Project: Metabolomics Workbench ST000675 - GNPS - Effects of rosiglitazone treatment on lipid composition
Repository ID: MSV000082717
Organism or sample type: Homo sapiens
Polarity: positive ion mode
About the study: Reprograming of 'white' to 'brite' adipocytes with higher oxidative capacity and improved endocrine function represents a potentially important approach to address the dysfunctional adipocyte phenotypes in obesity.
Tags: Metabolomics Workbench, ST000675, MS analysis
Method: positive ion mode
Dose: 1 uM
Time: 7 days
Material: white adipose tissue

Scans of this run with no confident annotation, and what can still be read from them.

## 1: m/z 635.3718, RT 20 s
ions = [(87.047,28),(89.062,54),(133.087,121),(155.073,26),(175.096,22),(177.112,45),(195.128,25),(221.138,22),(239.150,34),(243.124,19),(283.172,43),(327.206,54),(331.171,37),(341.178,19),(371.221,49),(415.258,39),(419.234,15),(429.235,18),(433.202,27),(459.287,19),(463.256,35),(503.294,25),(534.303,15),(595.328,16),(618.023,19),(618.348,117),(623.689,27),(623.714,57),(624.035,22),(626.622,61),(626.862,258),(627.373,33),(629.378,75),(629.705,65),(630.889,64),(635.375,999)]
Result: Ion formula probably C35H51N6O3S+. The call may need more than this one scan.

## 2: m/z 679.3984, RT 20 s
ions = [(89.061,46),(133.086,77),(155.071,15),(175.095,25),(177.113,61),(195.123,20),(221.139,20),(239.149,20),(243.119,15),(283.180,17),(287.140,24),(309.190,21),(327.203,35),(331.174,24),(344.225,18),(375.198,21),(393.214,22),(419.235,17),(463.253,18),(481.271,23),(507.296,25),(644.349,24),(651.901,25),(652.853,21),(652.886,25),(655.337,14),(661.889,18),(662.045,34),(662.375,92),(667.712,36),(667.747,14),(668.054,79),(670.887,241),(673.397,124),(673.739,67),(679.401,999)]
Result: Neutral losses: NH3 to 662.375. Small ions: 89.061 C4H9O2+. Often a marker: 89.061 (polyethylene glycol unit); isomers are possible.

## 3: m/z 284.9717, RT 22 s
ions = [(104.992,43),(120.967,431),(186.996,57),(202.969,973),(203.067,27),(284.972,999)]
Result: Reads as inorganic or metal-containing ion.

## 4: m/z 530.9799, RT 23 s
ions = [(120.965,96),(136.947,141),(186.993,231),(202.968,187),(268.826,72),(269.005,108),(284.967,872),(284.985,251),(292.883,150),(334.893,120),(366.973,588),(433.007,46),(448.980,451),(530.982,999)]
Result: Reads as inorganic or metal-containing ion.

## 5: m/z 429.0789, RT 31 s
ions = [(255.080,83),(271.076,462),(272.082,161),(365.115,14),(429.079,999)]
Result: Formula candidates: C25H17O5S+, score 0.13; C17H21N2O7S2+, score 0.09.

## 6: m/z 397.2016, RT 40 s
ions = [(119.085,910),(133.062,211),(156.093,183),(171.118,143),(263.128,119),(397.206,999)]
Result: Formula candidates: C25H25N4O+, score 0.31. Small ions: 171.118 C13H15+.

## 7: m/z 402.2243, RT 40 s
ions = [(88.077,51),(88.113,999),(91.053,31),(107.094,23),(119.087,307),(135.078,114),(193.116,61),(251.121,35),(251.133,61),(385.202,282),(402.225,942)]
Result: Small ions: 88.113 C5H14N+, 88.077 C4H10NO+.

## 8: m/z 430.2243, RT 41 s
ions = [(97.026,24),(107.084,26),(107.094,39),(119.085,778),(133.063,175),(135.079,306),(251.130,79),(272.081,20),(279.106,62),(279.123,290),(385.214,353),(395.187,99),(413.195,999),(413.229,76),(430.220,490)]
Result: No confident match or formula.
